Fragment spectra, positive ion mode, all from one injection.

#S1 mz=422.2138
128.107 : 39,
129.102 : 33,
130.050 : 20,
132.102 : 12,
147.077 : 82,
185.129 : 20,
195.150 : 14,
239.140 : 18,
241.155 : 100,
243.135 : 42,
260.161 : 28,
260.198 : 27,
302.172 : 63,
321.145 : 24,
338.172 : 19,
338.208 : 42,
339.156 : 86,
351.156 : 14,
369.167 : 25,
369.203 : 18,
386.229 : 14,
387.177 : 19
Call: Neutral losses: H2O + NH3 to 387.177, C6H10O5 to 260.161. Main product ions: 339.156 C16H23N2O6+, 302.172 C13H24N3O5+, 243.135 C11H19N2O4+, 241.155 C12H21N2O3+, 147.077 C5H11N2O3+, 128.107 C7H14NO+. Ion C17H32N3O9+, likely [M+H]+ of C17H31N3O9; structure open. Likely class: Carboxylic acids and derivatives. Confidence 0.89. Elutes at 0.6 min.

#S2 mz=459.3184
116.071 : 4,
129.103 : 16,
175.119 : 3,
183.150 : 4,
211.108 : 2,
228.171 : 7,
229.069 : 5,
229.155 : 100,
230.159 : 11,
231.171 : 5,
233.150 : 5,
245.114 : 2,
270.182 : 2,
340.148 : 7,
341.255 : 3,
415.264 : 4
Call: Ranked ion formulas (unconfirmed): C22H43N4O6+ (81% of fragment height). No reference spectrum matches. Elutes at 0.7 min.

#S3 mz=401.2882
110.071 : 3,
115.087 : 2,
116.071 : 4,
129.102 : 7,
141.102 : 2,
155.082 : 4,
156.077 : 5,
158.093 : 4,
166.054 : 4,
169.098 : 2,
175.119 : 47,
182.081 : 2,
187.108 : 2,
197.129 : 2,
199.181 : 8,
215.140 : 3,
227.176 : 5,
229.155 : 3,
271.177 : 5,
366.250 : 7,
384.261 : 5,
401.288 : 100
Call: Neutral losses: NH3 to 384.261, H2O + NH3 to 366.250. Fragments: 199.181 C11H23N2O+, 175.119 C6H15N4O2+. [M+H]+ of C18H36N6O4; a weak lead is CCCCC(NC(=O)C(N)C(C)CC)C(=O)NC(CCCN=C(N)N)C(=O)O or something close to it. Likely class: Polypeptides. Confidence 0.52. Elutes at 0.7 min.

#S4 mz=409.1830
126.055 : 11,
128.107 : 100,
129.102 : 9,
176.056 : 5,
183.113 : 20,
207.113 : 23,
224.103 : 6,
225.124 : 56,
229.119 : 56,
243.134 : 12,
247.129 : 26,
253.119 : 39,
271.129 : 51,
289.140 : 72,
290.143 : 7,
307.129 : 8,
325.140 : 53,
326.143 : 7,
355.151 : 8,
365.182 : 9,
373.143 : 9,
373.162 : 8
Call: Neutral losses: C6H10O5 to 247.129, C6H12O6 to 229.119. Fragment formulas: 325.140 C15H21N2O6+, 289.140 C12H21N2O6+, 271.129 C12H19N2O5+, 229.119 C10H17N2O4+, 225.124 C11H17N2O3+, 128.107 C7H14NO+. Ion C16H29N2O10+, likely [M+H]+ of C16H28N2O10; structure open. Confidence 0.75. Elutes at 0.7 min.

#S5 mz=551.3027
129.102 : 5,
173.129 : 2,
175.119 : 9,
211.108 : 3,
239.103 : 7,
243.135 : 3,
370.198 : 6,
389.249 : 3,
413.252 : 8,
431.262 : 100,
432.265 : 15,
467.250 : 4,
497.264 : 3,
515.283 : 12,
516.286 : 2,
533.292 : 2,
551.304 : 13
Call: Neutral losses: 2 H2O to 515.283. No formula scored well. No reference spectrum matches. Elutes at 0.7 min.

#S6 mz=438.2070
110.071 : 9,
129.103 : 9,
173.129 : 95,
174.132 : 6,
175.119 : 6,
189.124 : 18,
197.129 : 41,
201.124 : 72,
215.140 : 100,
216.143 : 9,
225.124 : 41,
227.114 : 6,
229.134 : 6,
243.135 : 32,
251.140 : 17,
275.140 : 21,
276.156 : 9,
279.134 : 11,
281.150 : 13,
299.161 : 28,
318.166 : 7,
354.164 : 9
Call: Ion C17H32N3O10+, likely [M+H]+ of C17H31N3O10; structure open. This scan alone may not settle the call. Confidence 0.82. Elutes at 0.7 min.

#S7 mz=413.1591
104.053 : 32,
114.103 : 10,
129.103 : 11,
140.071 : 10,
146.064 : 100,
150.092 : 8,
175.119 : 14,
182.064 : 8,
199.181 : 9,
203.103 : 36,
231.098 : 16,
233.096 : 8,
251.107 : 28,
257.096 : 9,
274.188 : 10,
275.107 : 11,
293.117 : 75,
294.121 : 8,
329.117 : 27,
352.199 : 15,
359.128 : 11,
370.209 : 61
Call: Neutral losses: 3 H2O to 359.128, C6H10O5 to 251.107. Fragments with one fitting formula: 150.092 C9H12NO+, 140.071 C7H10NO2+, 114.103 C5H12N3+. No formula scored well. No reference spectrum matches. Elutes at 0.8 min.

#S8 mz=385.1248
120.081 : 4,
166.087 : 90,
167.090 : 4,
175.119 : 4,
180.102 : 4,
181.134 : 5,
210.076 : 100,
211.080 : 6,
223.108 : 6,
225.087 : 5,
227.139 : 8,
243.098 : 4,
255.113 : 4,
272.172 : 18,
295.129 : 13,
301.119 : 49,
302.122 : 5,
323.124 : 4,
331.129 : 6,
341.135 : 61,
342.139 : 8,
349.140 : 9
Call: Neutral losses: CO2 to 341.135. Fragments with one fitting formula: 166.087 C9H12NO2+. No formula scored well. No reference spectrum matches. Elutes at 0.8 min.

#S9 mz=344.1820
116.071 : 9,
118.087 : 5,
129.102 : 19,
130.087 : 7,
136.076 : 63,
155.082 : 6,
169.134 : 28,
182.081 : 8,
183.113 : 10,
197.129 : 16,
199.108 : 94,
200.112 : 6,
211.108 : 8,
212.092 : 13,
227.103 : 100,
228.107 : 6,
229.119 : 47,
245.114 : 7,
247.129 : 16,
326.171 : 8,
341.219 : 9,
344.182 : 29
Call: [M+H]+ of C15H25N3O6; a weak lead is Pro-Glu-Val, CC(C)C(NC(=O)C(CCC(=O)O)NC(=O)C1CCCN1)C(=O)O or something close to it. Likely class: Carboxylic acids and derivatives. Confidence 0.52. Elutes at 0.9 min.
Chance of each structure for C15H25N3O6 [M+H]+: 0.43 Pro-Glu-Val, CC(C)C(NC(=O)C(CCC(=O)O)NC(=O)C1CCCN1)C(=O)O; 0.57 other

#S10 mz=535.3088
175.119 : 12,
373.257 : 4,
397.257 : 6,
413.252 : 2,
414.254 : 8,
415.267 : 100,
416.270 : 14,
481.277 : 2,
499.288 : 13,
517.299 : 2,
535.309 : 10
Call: Neutral losses: 2 H2O to 499.288. Tentative composition C22H43N6O9+. This ion alone may not settle the call. Confidence 0.53. Elutes at 1.1 min.

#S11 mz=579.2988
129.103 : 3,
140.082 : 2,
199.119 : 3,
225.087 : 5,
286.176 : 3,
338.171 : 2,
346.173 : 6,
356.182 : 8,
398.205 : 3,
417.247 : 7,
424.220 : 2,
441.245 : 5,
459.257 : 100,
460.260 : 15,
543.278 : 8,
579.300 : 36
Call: No formula scored well. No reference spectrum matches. Elutes at 1.2 min.

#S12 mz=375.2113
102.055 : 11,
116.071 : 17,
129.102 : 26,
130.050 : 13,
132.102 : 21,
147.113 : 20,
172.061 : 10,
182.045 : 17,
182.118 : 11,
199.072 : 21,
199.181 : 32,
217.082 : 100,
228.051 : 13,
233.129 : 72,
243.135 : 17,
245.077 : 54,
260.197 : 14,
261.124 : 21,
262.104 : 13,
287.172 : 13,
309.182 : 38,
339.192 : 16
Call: Tentative composition C17H31N2O7+. This scan alone may not settle the call. Confidence 0.83. Elutes at 1.2 min.

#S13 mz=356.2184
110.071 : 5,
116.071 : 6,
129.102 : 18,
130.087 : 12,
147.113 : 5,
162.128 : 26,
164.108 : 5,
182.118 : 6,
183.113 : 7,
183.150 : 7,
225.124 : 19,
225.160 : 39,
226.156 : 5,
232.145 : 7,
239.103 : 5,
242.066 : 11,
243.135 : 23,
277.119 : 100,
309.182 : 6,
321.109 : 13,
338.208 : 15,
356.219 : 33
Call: Neutral losses: H2O to 338.208. Ion formula C17H30N3O5+; adduct and structure open. This ion alone may not settle the call. Confidence 0.96. Elutes at 1.4 min.

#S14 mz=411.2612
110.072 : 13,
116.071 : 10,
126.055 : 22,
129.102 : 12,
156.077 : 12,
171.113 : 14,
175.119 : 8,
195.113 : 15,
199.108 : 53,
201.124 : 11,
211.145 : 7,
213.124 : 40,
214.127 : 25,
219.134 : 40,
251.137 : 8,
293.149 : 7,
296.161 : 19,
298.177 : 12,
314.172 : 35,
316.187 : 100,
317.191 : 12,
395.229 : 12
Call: Fragments with one fitting formula: 171.113 C8H15N2O2+, 156.077 C6H10N3O2+, 126.055 C6H8NO2+, 116.071 C5H10NO2+, 110.072 C5H8N3+. No formula scored well. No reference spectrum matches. Elutes at 1.5 min.

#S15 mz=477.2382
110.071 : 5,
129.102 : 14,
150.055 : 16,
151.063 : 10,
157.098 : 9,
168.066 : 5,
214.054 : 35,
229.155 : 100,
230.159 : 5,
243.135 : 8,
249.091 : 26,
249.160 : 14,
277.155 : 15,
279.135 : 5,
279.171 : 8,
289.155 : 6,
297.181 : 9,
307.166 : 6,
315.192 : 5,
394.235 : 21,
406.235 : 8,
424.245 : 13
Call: Ion C20H37N4O7S+, likely [M+H]+ of C20H36N4O7S; structure open. Confidence 0.85. Elutes at 1.6 min.
Chance of each structure for C20H36N4O7S [M+H]+: 0.08 CCC(C)C(NC(=O)C1CCCN1C(=O)C(CCS(C)=O)NC(=O)C(N)C(C)O)C(=O)O (in silico); 0.03 CC(C)CC(NC(=O)C1CCCN1C(=O)C(CCS(C)=O)NC(=O)C(N)C(C)O)C(=O)O (in silico); 0.89 other

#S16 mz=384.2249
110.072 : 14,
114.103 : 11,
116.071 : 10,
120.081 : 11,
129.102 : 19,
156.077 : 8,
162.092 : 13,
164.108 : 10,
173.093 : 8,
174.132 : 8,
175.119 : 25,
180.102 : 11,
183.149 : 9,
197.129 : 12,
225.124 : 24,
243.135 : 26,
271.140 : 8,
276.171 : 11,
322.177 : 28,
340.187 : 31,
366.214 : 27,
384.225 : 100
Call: Neutral losses: H2O to 366.214. Fragments with one fitting formula: 173.093 C7H13N2O3+, 164.108 C10H14NO+, 156.077 C6H10N3O2+, 116.071 C5H10NO2+, 114.103 C5H12N3+, 110.072 C5H8N3+. Ranked ion formulas (unconfirmed): C17H30N5O5+ (96% of fragment height). The first would be C17H29N5O5 as [M+H]+. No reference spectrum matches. Elutes at 1.7 min.

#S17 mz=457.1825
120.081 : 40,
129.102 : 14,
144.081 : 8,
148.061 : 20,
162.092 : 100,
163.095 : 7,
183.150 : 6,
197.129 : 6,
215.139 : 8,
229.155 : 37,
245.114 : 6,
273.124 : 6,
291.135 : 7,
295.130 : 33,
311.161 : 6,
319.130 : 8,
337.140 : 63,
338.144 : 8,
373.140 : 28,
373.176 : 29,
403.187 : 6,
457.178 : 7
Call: Neutral losses: C6H10O5 to 295.130. Main product ions: 373.140 C19H21N2O6+, 337.140 C16H21N2O6+, 295.130 C14H19N2O5+, 229.155 C11H21N2O3+, 162.092 C10H12NO+, 148.061 C5H10NO4+. Ion C20H29N2O10+, likely [M+H]+ of C20H28N2O10; structure open. Confidence 0.72. Elutes at 1.8 min.

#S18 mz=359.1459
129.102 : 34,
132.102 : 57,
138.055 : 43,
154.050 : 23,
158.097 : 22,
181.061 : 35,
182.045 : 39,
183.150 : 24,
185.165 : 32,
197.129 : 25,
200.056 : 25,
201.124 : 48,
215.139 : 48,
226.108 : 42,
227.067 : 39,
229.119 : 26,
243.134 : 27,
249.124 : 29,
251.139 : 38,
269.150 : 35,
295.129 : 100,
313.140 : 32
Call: Neutral losses: CH2O2 to 313.140, CH2O2 + H2O to 295.129. Fragments: 295.129 C14H19N2O5+, 215.139 C10H19N2O3+, 132.102 C6H14NO2+. Tentative composition C15H23N2O8+. Confidence 0.52. Elutes at 2.1 min.

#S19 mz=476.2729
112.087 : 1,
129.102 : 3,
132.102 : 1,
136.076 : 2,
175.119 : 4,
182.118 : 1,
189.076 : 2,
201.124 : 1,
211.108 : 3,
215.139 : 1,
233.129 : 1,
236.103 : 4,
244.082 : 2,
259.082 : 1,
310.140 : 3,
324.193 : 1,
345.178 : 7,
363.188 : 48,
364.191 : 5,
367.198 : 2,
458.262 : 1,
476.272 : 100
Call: No formula scored well. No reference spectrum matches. Elutes at 2.2 min.

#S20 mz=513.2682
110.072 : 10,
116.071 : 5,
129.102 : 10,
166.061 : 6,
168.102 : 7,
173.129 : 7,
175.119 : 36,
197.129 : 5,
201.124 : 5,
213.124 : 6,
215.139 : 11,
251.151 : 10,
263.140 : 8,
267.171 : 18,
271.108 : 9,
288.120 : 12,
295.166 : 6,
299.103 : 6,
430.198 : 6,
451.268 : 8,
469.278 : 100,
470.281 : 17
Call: Neutral losses: CO2 to 469.278. Fragments with one fitting formula: 173.129 C8H17N2O2+, 116.071 C5H10NO2+, 110.072 C5H8N3+. No formula scored well. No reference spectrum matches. Elutes at 2.2 min.

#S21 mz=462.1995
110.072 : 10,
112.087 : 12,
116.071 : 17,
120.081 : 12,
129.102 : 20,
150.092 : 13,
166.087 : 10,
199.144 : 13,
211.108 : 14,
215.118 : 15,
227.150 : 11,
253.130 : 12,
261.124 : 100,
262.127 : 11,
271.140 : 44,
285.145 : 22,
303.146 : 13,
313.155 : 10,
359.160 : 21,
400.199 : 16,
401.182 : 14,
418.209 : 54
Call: Neutral losses: CO2 to 418.209. Fragments with one fitting formula: 166.087 C9H12NO2+, 150.092 C9H12NO+, 116.071 C5H10NO2+, 112.087 C5H10N3+, 110.072 C5H8N3+. No formula scored well. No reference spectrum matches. Elutes at 2.3 min.

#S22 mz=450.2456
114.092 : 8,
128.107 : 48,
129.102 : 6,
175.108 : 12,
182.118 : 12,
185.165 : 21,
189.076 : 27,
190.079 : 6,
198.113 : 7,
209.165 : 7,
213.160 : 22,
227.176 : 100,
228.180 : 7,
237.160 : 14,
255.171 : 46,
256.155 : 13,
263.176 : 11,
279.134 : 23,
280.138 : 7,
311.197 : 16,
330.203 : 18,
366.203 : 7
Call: Fragments with one fitting formula: 128.107 C7H14NO+, 114.092 C6H12NO+. No formula scored well. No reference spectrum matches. Elutes at 2.3 min.

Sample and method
Organism or sample type: Bacillus sp. BK100
MS platform: Q Exactive
Extract: methanol-water (1:1)
Medium: R2A
Method: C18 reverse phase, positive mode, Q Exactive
Material: culture supernatant
Strain: Bacillus sp. BK100
Data set: Populus trees 153 microbial isolates
MassIVE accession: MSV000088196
